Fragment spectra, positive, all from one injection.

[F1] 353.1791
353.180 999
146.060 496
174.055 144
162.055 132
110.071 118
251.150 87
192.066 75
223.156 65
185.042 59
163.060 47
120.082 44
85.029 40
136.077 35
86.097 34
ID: Ion C14H26N4NaO5+, likely [M+Na]+ of C14H26N4O5; structure open. This ion alone may not settle the call. RT = 60 s.
Peak formulas, by exact mass: m/z 85.029 C4H5O2+; m/z 86.097 C5H12N+; m/z 110.071 C5H8N3+; m/z 146.060 C9H8NO+; m/z 162.055 C9H8NO2+; m/z 174.055 C10H8NO2+; m/z 185.042 C6H10NaO5+; m/z 192.066 C10H10NO3+; m/z 223.156 C11H19N4O+; m/z 251.150 C12H19N4O2+; m/z 353.180 C14H26N4NaO5+ precursor

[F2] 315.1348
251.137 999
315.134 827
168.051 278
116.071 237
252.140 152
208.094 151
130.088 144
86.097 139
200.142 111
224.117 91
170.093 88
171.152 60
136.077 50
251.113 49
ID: Ion C12H24N2NaO4S+, likely [M+Na]+ of C12H24N2O4S; structure open. Class: Carboxylic acids and derivatives. This ion alone may not settle the call. RT = 60 s.
Peak formulas, by exact mass: m/z 86.097 C5H12N+; m/z 116.071 C5H10NO2+; m/z 208.094 C9H15NNaO3+; m/z 251.137 C11H20N2NaO3+ (loss of CH4OS); m/z 315.134 C12H24N2NaO4S+ precursor

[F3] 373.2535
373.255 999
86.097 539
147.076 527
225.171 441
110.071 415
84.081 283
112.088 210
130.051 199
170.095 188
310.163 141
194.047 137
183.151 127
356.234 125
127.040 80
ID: Fragments with one fitting formula: 86.097 C5H12N+, 84.081 C5H10N+. RT = 60 s

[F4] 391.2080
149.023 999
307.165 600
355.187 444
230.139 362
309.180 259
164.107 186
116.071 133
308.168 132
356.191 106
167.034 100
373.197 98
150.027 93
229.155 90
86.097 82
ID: Losses from the precursor: 2 H2O to 355.187. Fragments with one fitting formula: 116.071 C5H10NO2+, 86.097 C5H12N+. RT = 61 s

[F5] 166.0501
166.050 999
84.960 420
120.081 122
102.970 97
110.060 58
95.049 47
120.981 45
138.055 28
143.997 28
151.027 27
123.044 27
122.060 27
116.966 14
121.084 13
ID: Tentative composition C8H8NO3+. A better scan would help confirm this. RT = 62 s

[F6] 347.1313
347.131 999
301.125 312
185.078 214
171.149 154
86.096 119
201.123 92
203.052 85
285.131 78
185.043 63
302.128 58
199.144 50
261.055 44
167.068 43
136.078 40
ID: Losses from the precursor: CH2O2 to 301.125, C6H10O5 to 185.078, C6H12O6 to 167.068. Fragments with one fitting formula: 86.096 C5H12N+. RT = 62 s

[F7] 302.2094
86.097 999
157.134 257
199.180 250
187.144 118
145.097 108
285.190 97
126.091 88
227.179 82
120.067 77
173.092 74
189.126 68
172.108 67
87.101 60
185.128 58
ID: Ion C14H28N3O4+, likely [M+H]+ of C14H27N3O4; structure open. A better scan would help confirm this. RT = 63 s.
Peak formulas, by exact mass: m/z 86.097 C5H12N+; m/z 126.091 C7H12NO+; m/z 145.097 C6H13N2O2+; m/z 157.134 C8H17N2O+; m/z 172.108 C7H14N3O2+; m/z 173.092 C7H13N2O3+; m/z 185.128 C9H17N2O2+; m/z 187.144 C9H19N2O2+; m/z 199.180 C11H23N2O+

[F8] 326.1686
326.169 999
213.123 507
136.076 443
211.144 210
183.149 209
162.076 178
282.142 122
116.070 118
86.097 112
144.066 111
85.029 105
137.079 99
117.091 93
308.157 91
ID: Formula candidates: C15H24N3O5+, score 0.11. Losses from the precursor: H2O to 308.157. Fragments with one fitting formula: 144.066 C6H10NO3+, 116.070 C5H10NO2+, 86.097 C5H12N+, 85.029 C4H5O2+. RT = 64 s

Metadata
Organism or sample type: Zea mays
Mass spectrometer: Q-Exactive
Preparation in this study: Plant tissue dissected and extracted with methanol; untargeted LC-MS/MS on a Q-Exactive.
Material: corn plant tissue
Treatment: untreated control
Extract: methanol
Data set: Corn-Bacillus Interaction V
Tags: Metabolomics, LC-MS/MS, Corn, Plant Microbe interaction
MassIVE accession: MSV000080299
